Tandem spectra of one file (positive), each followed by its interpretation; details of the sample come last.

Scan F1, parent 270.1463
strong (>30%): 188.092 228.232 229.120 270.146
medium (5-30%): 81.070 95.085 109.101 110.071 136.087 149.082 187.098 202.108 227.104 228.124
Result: Low-mass fragments fit 149.082 C7H9N4+, 136.087 C7H10N3+, 110.071 C5H8N3+, 109.101 C8H13+, 95.085 C7H11+, 81.070 C6H9+. Commonly read as 110.071 (histidine immonium), though other structures fit. Eluted at 10.1 min.

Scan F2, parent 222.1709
strong (>30%): 70.065 [C4H8N+ (loss of C7H12N4)] 85.076 [C4H9N2+ (loss of C7H11N3)] 97.076 [C5H9N2+ (loss of C6H11N3)] 110.071 [C5H8N3+ (loss of C6H12N2)] 111.092 [C6H11N2+ (loss of C5H9N3)] 112.087 [C5H10N3+ (loss of C6H10N2)] 124.087 [C6H10N3+ (loss of C5H10N2)] 136.087 [C7H10N3+ (loss of C4H10N2)] 138.102 [C7H12N3+ (loss of C4H8N2)] 163.098 [C8H11N4+ (loss of C3H9N)] 164.118 [C9H14N3+ (loss of C2H6N2)] 179.129 [C9H15N4+ (loss of C2H5N)] 205.145 [C11H17N4+ (loss of NH3)] 222.171 [C11H20N5+ precursor]
Result: Ion formula C11H20N5+; adduct and structure open. A better scan would help confirm this. Eluted at 10.1 min.

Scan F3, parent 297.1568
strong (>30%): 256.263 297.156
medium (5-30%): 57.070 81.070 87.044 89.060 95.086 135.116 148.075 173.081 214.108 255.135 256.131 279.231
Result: Low-mass fragments fit 148.075 C9H10NO+, 135.116 C10H15+, 95.086 C7H11+, 89.060 C4H9O2+, 87.044 C4H7O2+, 81.070 C6H9+, 57.070 C4H9+. Eluted at 10.2 min.

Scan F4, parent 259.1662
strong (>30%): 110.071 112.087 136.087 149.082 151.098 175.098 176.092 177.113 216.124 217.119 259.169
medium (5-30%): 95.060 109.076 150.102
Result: Neutral losses: C3H6 to 217.119. Low-mass fragments fit 151.098 C7H11N4+, 150.102 C8H12N3+, 149.082 C7H9N4+, 136.087 C7H10N3+, 112.087 C5H10N3+, 110.071 C5H8N3+, 109.076 C6H9N2+, 95.060 C5H7N2+. Commonly read as 110.071 (histidine immonium), though other structures fit. Candidate ion formulas, none certain: C13H19N6+ (95% of fragment height). Eluted at 10.2 min.

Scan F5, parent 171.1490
strong (>30%): 72.044 [C3H6NO+ (loss of C6H13N)] 89.071 [C3H9N2O+ (loss of C6H10)] 171.149 [C9H19N2O+ precursor]
medium (5-30%): 59.061 [C2H7N2+ (loss of C7H12O)] 83.085 [C6H11+ (loss of C3H8N2O)] 84.044 [C4H6NO+ (loss of C5H13N)] 85.076 [C4H9N2+ (loss of C5H10O)] 111.092 [C6H11N2+ (loss of C3H8O)] 113.107 [C6H13N2+ (loss of C3H6O)] 126.102 130.050 154.134
weak (<5%): 55.055 [C4H7+ (loss of C5H12N2O)] 70.065 [C4H8N+ (loss of C5H11NO)]
Result: C9H19N2O+; most likely C9H18N2O as [M+H]+. No structure assigned. Eluted at 10.2 min.
Possible structures for C9H18N2O [M+H]+ (probability): 3-Cyclohexyl-1,1-dimethylurea, CN(C)C(=O)NC1CCCCC1 0.24 | something else 0.76

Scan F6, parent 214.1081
strong (>30%): 81.070 [C6H9+ (loss of C5H3N5)] 95.085 132.056 [C7H6N3+ (loss of C4H6N2)] 161.132 173.082 [C9H9N4+ (loss of C2H3N)] 174.077 [C8H8N5+ (loss of C3H4)] 174.090 [C9H10N4+•] 214.109 [C11H12N5+ precursor]
medium (5-30%): 83.085 88.076 109.101 159.065 179.143 188.092 [C9H10N5+ (loss of C2H2)]
Result: Ion formula probably C11H12N5+. The call may need more than this one scan. Eluted at 10.2 min.

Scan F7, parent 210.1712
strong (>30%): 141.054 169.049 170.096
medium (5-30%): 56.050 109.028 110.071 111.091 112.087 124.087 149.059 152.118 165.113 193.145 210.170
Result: Ion formula probably C10H20N5+. Another ion of the same compound would help confirm this. Eluted at 10.2 min.

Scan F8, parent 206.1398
strong (>30%): 137.082 [C6H9N4+ (loss of C4H7N)] 148.087 [C8H10N3+ (loss of C2H6N2)] 163.097 [C8H11N4+ (loss of C2H5N)] 164.092 [C7H10N5+ (loss of C3H6)] 165.113 [C8H13N4+ (loss of C2H3N)] 189.113 [C10H13N4+ (loss of NH3)] 206.140 [C10H16N5+ precursor]
medium (5-30%): 112.087 [C5H10N3+ (loss of C5H6N2)] 115.964 122.071 [C6H8N3+ (loss of C4H8N2)] 123.091 [C7H11N2+ (loss of C3H5N3)] 124.087 [C6H10N3+ (loss of C4H6N2)] 164.117 [C9H14N3+ (loss of CH2N2)] 165.077
Result: Ion formula probably C10H16N5+. Eluted at 10.3 min.

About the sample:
Source given for the study: built environment
Acquired on: Q Exactive
Study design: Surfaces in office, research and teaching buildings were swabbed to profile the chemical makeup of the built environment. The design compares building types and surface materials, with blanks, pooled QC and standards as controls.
Method: C18 positive ESI Q Exactive Plus
Extract: 50% ethanol
Project: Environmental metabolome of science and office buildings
